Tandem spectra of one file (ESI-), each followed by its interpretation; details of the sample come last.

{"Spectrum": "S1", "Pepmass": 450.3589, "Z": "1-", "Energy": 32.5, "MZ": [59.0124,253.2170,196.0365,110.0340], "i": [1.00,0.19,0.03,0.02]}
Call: Ion formula C27H48NO4-; adduct and structure open. Elutes at 133 s.

{"Spectrum": "S2", "Pepmass": 393.3012, "Z": "1-", "Energy": 32.5, "MZ": [125.0230,231.7567,145.1554,90.0900,52.0414], "i": [1.00,0.20,0.19,0.18,0.14], "assignment": ["C6H5O3-","","","",""]}
Call: Tentative composition C24H41O4-. A better scan would help confirm this. (p = 0.88). Elutes at 146 s.

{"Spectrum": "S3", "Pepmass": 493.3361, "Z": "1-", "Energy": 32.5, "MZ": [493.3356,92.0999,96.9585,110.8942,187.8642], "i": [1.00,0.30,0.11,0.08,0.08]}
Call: Tentative composition C29H49O4S-. Elutes at 169 s.

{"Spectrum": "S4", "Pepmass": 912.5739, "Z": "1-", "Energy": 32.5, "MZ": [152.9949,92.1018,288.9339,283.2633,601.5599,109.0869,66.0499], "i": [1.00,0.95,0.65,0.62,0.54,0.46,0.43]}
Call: Tentative composition C50H84NNaO10P-. This ion alone may not settle the call. Elutes at 195 s.

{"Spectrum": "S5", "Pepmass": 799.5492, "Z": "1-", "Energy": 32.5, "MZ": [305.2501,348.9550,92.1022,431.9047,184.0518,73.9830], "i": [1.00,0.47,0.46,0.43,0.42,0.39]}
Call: Tentative composition C44H80O10P-. Some main peaks are unassigned, so the spectrum may be mixed. Elutes at 198 s.

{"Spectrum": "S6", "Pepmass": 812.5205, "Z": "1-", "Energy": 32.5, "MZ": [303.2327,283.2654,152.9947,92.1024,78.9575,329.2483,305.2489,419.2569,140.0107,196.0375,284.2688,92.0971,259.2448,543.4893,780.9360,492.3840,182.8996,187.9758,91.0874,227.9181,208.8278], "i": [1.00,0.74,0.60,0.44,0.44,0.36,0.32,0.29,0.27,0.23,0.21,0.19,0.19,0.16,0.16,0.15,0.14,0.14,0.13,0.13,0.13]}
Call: Tentative composition C45H76NNaO8P-. This ion alone may not settle the call. Elutes at 200 s.

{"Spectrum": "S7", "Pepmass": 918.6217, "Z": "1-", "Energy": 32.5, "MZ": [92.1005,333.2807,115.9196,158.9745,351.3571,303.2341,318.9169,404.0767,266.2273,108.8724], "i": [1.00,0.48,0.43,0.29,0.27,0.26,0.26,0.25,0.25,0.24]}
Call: Tentative composition C50H90NNaO10P-. This ion alone may not settle the call. Some main peaks are unassigned, so the spectrum may be mixed. Elutes at 204 s.

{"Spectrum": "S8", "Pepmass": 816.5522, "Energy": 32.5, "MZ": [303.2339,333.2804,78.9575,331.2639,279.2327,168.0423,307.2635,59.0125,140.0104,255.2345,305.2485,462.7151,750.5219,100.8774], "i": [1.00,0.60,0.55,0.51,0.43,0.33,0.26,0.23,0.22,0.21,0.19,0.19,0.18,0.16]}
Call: Ion formula C45H80NNaO8P-; adduct and structure open. This ion alone may not settle the call. Elutes at 206 s.

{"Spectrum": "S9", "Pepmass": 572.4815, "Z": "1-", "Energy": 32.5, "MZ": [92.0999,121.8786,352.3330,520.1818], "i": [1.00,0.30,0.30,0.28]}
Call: Ion formula C34H67ClNO3-; adduct and structure open. This ion alone may not settle the call. Some main peaks are unassigned, so the spectrum may be mixed. Elutes at 209 s.

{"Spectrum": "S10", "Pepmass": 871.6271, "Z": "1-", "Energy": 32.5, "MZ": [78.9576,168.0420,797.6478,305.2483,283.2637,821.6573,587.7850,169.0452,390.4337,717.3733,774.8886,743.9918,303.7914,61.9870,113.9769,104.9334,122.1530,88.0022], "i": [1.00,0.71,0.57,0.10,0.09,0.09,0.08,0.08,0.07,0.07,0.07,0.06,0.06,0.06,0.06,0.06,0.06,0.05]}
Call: Ion formula C48H89NO10P-; adduct and structure open. The selected precursor is its M+1 isotope peak. The spectrum may be mixed. Elutes at 210 s.

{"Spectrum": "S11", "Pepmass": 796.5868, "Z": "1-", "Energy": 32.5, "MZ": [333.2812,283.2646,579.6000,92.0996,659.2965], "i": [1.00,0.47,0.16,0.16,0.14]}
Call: Tentative composition C45H83NO8P-. Elutes at 213 s.

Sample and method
Species: Homo sapiens
Mass spectrometer: Thermo Q Exactive Orbitrap
Preparation in this study: 10 million reticulocytes extracted in cold MeOH:MeCN:H2O (5:3:2); UHPLC-MS on Thermo Q Exactive, positive and negative polarity, metabolomics and lipidomics; LipidSearch for lipids.
Extract: MeOH:MeCN:H2O (5:3:2)
Method: lipidomics, negative mode
Material: cultured CD34+-derived reticulocytes
Project: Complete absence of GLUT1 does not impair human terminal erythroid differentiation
